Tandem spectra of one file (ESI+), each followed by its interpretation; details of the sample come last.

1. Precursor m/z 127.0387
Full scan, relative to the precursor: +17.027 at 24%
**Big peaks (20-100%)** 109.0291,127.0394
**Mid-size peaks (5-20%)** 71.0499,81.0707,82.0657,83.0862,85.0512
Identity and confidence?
Ion formula probably C6H7O3+. It comes off at 27.2 min. CE 30.

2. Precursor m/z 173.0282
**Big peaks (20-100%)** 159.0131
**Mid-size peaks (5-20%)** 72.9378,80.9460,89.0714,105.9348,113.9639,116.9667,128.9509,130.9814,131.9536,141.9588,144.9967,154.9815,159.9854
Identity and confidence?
Reads as inorganic or metal-containing ion. It comes off at 27.2 min. CE 30.

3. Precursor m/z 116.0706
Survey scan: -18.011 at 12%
**Big peaks (20-100%)** 70.0657 [C4H8N+ (loss of CH2O2)],72.0452 [C3H6NO+ (loss of C2H4O)],84.9604,88.0762 [C4H10NO+ (loss of CO)],116.0710 [C5H10NO2+ (precursor)]
**Mid-size peaks (5-20%)** 56.0506 [C3H6N+ (loss of C2H4O2)],69.0707,71.0499 [C4H7O+ (loss of CH3NO)],84.0447 [C4H6NO+ (loss of CH4O)],99.1360
**Small peaks (0-5%)** 50.0106
Annotation?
Likely formula C5H9NO2 ([M+H]+, ion C5H10NO2+). It comes off at 27.2 min. CE 30.

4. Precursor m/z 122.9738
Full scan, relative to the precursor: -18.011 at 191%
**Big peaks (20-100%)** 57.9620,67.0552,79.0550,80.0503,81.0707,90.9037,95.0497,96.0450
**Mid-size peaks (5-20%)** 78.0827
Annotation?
Formula: undetermined. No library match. It comes off at 27.2 min. CE 30.

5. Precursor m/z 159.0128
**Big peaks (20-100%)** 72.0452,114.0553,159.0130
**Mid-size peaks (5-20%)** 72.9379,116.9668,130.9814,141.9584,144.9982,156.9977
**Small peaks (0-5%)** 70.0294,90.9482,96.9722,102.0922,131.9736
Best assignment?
Reads as inorganic or metal-containing ion. This scan alone may not settle the call. It comes off at 27.2 min. CE 30.

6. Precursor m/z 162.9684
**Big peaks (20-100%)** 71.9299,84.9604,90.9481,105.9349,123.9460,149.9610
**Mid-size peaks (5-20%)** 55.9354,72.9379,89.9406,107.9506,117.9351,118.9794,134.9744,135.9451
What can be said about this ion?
Reads as inorganic or metal-containing ion. It comes off at 27.3 min. CE 30.

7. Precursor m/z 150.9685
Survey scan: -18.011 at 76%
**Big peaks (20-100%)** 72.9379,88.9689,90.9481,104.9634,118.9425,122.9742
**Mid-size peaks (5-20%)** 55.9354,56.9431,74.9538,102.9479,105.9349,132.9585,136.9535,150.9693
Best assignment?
Reads as inorganic or metal-containing ion. It comes off at 27.3 min. CE 30.

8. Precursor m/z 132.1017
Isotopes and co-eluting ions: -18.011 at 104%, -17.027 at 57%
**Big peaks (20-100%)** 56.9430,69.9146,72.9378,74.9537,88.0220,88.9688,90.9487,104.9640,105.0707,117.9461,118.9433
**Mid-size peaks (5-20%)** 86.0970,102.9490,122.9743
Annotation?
Composition C6H14NO2+; not identified further. Some main peaks are unassigned, so the spectrum may be mixed. It comes off at 27.3 min. CE 30.

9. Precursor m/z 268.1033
**Big peaks (20-100%)** 136.0623 [C5H6N5+ (loss of C5H8O4)]
**Mid-size peaks (5-20%)** 69.0707 [C5H9+ (loss of C5H5N5O4)],81.0707 [C6H9+ (loss of C4H5N5O4)],95.0863 [C7H11+ (loss of C3H3N5O4)],97.1017 [C7H13+ (loss of C3HN5O4)],109.1014,253.8789
**Small peaks (0-5%)** 57.0705,71.0863,83.0862 [C6H11+ (loss of C4H3N5O4)],85.1018,108.1256,235.8722,268.1019 [C10H14N5O4+ (precursor)]
Which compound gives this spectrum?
Tentatively Adenosine, Nc1ncnc2c1ncn2C1OC(CO)C(O)C1O (C10H13N5O4, [M+H]+). Likely class: Purine nucleosides. It comes off at 27.3 min. CE 30.
Structure candidates for C10H13N5O4 [M+H]+, most likely first: Adenosine, Nc1ncnc2c1ncn2C1OC(CO)C(O)C1O (0.54); other (0.46)

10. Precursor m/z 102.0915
**Big peaks (20-100%)** 58.0660 [C3H8N+ (loss of C2H4O)],60.0453 [C2H6NO+ (loss of C3H6)],74.0971 [C4H12N+ (loss of CO)],84.9605,87.0685
**Mid-size peaks (5-20%)** 55.0552 [C4H7+ (loss of CH5NO)],56.0502 [C3H6N+ (loss of C2H6O)],56.9656,57.0705 [C4H9+ (loss of CH3NO)],59.0739,72.0452 [C3H6NO+ (loss of C2H6)],84.0813 [C5H10N+ (loss of H2O)]
**Small peaks (0-5%)** 70.0796
Annotation?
Ion formula probably C5H12NO+. It comes off at 27.3 min. CE 30.

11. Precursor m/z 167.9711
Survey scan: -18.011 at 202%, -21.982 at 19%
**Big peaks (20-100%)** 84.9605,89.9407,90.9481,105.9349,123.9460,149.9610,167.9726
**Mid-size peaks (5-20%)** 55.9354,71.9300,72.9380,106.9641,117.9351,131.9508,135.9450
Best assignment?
Reads as inorganic or metal-containing ion. It comes off at 27.3 min. CE 30.

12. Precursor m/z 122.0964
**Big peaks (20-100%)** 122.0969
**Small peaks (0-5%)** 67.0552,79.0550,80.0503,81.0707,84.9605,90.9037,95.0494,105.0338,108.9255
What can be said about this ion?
Composition C8H12N+; not identified further. It comes off at 27.3 min. CE 30.

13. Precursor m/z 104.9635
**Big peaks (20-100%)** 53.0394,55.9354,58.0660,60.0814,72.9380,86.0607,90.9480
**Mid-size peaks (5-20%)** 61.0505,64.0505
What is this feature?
Reads as iron adduct ion (FeCH5O2+). It comes off at 27.3 min. CE 30.

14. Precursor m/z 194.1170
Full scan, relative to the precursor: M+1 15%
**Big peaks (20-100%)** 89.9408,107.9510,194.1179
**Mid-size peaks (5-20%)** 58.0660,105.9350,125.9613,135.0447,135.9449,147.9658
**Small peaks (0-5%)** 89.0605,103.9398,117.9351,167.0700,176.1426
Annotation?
Ion formula probably C11H16NO2+. It comes off at 27.3 min. CE 30.

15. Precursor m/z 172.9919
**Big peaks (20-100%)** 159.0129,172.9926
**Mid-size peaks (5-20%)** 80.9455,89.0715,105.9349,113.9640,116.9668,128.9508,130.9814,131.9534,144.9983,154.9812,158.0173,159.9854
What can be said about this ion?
Reads as inorganic or metal-containing ion. It comes off at 27.3 min. CE 30.

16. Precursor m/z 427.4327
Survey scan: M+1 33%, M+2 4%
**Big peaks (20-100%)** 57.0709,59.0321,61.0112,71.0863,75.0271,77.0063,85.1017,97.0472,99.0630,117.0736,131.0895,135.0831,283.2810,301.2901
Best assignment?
Low-mass fragments fit 85.1017 C6H13+, 71.0863 C5H11+. Formula: undetermined. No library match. It comes off at 27.4 min. CE 30.

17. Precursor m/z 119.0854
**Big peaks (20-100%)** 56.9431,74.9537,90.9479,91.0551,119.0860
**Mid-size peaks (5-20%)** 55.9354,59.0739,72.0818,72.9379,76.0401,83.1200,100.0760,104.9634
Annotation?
Composition C9H11+; not identified further. Possibly formed in the source. The spectrum may be mixed. It comes off at 27.4 min. CE 30.

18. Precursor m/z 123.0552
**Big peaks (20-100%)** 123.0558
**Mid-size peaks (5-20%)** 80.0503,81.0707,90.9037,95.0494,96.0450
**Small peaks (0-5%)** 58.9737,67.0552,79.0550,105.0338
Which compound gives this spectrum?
Composition C6H7N2O+; not identified further. It comes off at 27.4 min. CE 30.

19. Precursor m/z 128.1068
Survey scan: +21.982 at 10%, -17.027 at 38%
**Big peaks (20-100%)** 82.0657 [C5H8N+ (loss of C2H6O)],83.0862 [C6H11+ (loss of CH3NO)],98.9061,100.9438,110.0315,111.0810 [C7H11O+ (loss of NH3)],121.0518,128.1066 [C7H14NO+ (precursor)]
What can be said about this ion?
Likely formula C7H13NO ([M+H]+, ion C7H14NO+). It comes off at 27.4 min. CE 30.
Structure candidates for C7H13NO [M+H]+, most likely first: Cyclohexanecarboxamide, NC(=O)C1CCCCC1 (0.44); N-Cyclohexylformamide, O=CNC1CCCCC1 (0.07); 2-amino-1-methylcyclopentane-1-carbaldehyde, CC1(C=O)CCCC1N (0.03); other (0.46)

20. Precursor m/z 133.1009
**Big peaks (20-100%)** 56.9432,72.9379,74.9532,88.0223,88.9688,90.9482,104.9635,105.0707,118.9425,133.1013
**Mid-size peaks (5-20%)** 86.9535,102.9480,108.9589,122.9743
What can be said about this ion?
Reads as inorganic or metal-containing ion. It comes off at 27.4 min. CE 30.

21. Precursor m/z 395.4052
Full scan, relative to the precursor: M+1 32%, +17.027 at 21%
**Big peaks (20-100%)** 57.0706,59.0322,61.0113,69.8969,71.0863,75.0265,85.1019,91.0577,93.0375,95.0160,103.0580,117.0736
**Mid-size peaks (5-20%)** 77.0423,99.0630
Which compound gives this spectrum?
Low-mass fragments fit 85.1019 C6H13+. Formula: undetermined. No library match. It comes off at 27.4 min. CE 30.

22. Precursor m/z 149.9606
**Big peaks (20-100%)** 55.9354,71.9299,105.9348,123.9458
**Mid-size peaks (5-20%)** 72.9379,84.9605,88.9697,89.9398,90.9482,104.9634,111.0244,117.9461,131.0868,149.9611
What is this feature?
Reads as inorganic or metal-containing ion. It comes off at 27.4 min. CE 30.

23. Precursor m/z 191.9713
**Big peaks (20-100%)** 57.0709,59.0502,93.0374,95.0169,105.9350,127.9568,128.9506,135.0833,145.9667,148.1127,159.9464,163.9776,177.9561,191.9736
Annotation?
Reads as inorganic or metal-containing ion. It comes off at 27.4 min. CE 30.

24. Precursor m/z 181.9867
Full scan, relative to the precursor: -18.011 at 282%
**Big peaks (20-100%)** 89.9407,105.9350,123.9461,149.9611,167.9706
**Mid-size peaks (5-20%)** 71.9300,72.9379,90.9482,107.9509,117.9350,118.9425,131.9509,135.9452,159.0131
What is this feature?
Reads as inorganic or metal-containing ion. It comes off at 27.4 min. CE 30.

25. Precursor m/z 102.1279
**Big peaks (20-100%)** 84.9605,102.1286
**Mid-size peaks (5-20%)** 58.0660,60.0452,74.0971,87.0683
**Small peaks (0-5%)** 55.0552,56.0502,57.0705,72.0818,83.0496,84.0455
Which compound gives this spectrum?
Ion formula probably C6H16N+. It comes off at 27.5 min. CE 30.

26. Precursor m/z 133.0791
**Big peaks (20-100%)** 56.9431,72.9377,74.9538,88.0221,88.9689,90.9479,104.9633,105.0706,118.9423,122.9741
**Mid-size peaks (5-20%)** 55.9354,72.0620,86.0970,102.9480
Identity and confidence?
Ion formula probably C5H13N2S+. Some main peaks are unassigned, so the spectrum may be mixed. The spectrum may be mixed. It comes off at 27.5 min. CE 30.

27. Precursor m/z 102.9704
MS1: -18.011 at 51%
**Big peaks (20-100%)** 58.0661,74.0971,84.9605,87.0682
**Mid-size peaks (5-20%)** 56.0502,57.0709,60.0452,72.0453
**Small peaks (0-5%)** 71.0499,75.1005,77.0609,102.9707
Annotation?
Mass differences fit H2O to 84.9605. Formula: undetermined. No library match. It comes off at 27.5 min. CE 30.

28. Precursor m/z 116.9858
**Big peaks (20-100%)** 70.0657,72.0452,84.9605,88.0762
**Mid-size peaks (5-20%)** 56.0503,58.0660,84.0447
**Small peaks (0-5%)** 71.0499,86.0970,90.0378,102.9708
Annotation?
Mass differences fit CH4O to 84.9605. Formula: undetermined. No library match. It comes off at 27.5 min. CE 30.

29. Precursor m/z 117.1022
**Big peaks (20-100%)** 72.0452 [C3H6NO+ (loss of C2H7N)],84.9605,88.0764 [C4H10NO+ (loss of CH3N)]
**Mid-size peaks (5-20%)** 58.0660 [C3H8N+ (loss of C2H5NO)],70.0657 [C4H8N+ (loss of CH5NO)],84.0455,89.0796,99.0453,117.1026 [C5H13N2O+ (precursor)]
Identity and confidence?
Likely formula C5H12N2O ([M+H]+, ion C5H13N2O+). The spectrum may be mixed. It comes off at 27.5 min. CE 30.
Structure candidates for C5H12N2O [M+H]+, most likely first: Tetramethylurea, CN(C)C(=O)N(C)C (0.56); other (0.44)

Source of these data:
Sample origin: Homo sapiens
Acquired on: Agilent 6545 QTOF
Preparation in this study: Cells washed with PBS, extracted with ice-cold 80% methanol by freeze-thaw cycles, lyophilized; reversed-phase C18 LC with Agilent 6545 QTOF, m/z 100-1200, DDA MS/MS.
Extract: 80% methanol
Genotype: control (empty vector)
Strain: MDA-MB-231
Material: breast cancer cells
Run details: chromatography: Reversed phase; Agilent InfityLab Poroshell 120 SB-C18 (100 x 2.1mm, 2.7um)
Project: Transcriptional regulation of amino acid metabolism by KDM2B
